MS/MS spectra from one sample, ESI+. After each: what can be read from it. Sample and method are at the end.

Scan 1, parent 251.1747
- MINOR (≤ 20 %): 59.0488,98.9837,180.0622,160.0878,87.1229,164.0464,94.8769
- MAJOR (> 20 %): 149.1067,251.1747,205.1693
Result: Ion C14H23N2O2+, likely [M+H]+ of C14H22N2O2; structure open. The spectrum may be mixed. Retention time: 3.6 min. Energy setting: 35.
Assigned peaks: 251.1747 = precursor | 205.1693 = C13H21N2+ loss of CH2O2 | 149.1067 = C9H13N2+ | 59.0488 = C3H7O+

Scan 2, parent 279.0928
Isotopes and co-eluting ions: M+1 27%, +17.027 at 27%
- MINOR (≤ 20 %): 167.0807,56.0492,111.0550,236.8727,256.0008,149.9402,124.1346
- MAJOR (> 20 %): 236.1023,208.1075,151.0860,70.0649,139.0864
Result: No confident match or formula. Retention time: 3.7 min. Energy setting: 35.

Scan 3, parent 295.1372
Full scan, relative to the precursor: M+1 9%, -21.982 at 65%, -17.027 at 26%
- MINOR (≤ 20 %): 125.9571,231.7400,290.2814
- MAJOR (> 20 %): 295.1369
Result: Ion formula C11H20N4NaO4+; adduct and structure open. This ion alone may not settle the call. Retention time: 3.6 min. Energy setting: 35.

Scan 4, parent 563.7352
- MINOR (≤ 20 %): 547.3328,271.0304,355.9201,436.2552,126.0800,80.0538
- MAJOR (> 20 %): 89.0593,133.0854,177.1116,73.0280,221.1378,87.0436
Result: No annotation. The spectrum may be mixed. Retention time: 3.6 min. Energy setting: 35.

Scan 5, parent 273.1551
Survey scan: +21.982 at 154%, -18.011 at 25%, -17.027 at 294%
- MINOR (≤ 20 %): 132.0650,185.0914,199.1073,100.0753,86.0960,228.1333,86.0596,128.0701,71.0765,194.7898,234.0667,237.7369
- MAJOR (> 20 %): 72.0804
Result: Ion C11H21N4O4+, likely [M+H]+ of C11H20N4O4; structure open. Retention time: 3.6 min. Energy setting: 35.
Assigned peaks: 228.1333 = C10H18N3O3+ loss of CH3NO | 199.1073 = C9H15N2O3+ loss of C2H6N2O | 185.0914 = C8H13N2O3+ loss of C3H8N2O | 132.0650 = C5H10NO3+ | 100.0753 = C5H10NO+ | 86.0960 = C5H12N+ | 72.0804 = C4H10N+
Candidates for C11H20N4O4 [M+H]+, with the chance of each: 13% CC(NC(=O)C(NC=O)C(C)C)C(=O)NCC(N)=O (in silico) | 87% none of these

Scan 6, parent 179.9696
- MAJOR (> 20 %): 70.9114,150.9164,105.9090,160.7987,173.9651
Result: Likely inorganic or metal-containing ion. Retention time: 3.6 min. Energy setting: 35.

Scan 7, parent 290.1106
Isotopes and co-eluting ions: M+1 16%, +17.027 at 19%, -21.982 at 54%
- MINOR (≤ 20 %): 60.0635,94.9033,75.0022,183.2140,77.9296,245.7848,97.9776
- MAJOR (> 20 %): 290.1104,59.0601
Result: Ion C12H17N3NaO4+, likely [M+Na]+ of C12H17N3O4; structure open. This ion alone may not settle the call. Retention time: 3.7 min. Energy setting: 35.
Assigned peaks: 290.1104 = precursor | 59.0601 = C2H7N2+

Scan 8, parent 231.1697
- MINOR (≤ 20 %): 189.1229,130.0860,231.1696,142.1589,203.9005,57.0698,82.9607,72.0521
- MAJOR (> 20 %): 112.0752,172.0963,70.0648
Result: Tentative composition C11H23N2O3+. The spectrum may be mixed. Retention time: 3.6 min. Energy setting: 35.
Assigned peaks: 231.1696 = precursor | 189.1229 = C8H17N2O3+ loss of C3H6 | 172.0963 = C8H14NO3+ loss of C3H9N | 142.1589 = C9H20N+ loss of C2H3NO3 | 130.0860 = C6H12NO2+ | 112.0752 = C6H10NO+ | 70.0648 = C4H8N+ | 57.0698 = C4H9+

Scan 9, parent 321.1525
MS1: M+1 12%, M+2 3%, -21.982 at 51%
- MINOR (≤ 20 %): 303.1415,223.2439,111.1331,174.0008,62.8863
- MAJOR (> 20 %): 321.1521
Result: Ion formula C13H22N4NaO4+; adduct and structure open. This ion alone may not settle the call. Retention time: 3.6 min. Energy setting: 35.

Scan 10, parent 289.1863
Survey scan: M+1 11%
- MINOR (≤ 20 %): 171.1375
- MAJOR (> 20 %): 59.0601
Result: Tentative composition C12H25N4O4+. Retention time: 3.6 min. Energy setting: 35.
Assigned peaks: 171.1375 = C10H19O2+ | 59.0601 = C2H7N2+

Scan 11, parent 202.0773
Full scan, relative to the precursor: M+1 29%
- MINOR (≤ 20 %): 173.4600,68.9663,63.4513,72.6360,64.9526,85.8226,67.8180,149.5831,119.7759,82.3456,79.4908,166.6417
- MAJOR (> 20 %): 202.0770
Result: Likely inorganic or metal-containing ion. This scan alone may not settle the call. Retention time: 3.5 min. Energy setting: 35.

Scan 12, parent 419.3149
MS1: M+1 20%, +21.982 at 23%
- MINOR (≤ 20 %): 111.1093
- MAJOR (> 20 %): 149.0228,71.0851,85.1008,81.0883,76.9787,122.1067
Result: Likely Diisononyl phthalate, CC(C)CCCCCCOC(=O)c1ccccc1C(=O)OCCCCCCC(C)C or a close isomer (C26H42O4, [M+H]+). Retention time: 3.6 min. Energy setting: 35.
Assigned peaks: 149.0228 = C8H5O3+ | 85.1008 = C6H13+ | 71.0851 = C5H11+
Candidates for C26H42O4 [M+H]+, with the chance of each: 20% Diisononyl phthalate, CC(C)CCCCCCOC(=O)c1ccccc1C(=O)OCCCCCCC(C)C | 9% Bis(3,5,5-trimethylhexyl) phthalate, CC(CCOC(=O)c1ccccc1C(=O)OCCC(C)CC(C)(C)C)CC(C)(C)C | 5% bis(2,4-dimethylheptyl) benzene-1,2-dicarboxylate, CCCC(C)CC(C)COC(=O)c1ccccc1C(=O)OCC(C)CC(C)CCC | 4% Dinonyl phthalate, CCCCCCCCCOC(=O)c1ccccc1C(=O)OCCCCCCCCC | 62% none of these

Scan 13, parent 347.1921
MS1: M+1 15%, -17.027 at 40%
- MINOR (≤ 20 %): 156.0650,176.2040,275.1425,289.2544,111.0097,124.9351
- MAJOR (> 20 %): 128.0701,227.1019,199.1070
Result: Tentative formulas, best first: C14H27N4O6+, score 0.13. Retention time: 3.5 min. Energy setting: 35.

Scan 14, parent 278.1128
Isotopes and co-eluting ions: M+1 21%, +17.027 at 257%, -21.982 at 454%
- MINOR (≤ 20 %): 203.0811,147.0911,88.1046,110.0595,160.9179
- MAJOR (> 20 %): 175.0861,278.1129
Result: Ion C13H16N3O4+, likely [M+H]+ of C13H15N3O4; structure open. Retention time: 3.5 min. Energy setting: 35.
Assigned peaks: 278.1129 = precursor | 203.0811 = C11H11N2O2+ loss of C2H5NO2 | 175.0861 = C10H11N2O+ | 147.0911 = C9H11N2+ | 110.0595 = C6H8NO+

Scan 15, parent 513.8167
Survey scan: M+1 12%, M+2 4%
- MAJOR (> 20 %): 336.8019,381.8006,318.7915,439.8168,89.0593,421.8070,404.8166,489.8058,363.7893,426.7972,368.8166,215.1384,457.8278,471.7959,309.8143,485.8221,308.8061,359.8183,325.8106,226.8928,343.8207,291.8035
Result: Likely inorganic or metal-containing ion. Retention time: 3.6 min. Energy setting: 35.

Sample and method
Organism: Homo sapiens
MS platform: Obitrap ID-X Tribrid
Decomposition stage: Fresh
Method: HILIC, positive ESI, metabolomics
Clinical group: deceased body donor
Material: tibial bone
Time: 2-10 days (fresh, pre-placement)
Dataset: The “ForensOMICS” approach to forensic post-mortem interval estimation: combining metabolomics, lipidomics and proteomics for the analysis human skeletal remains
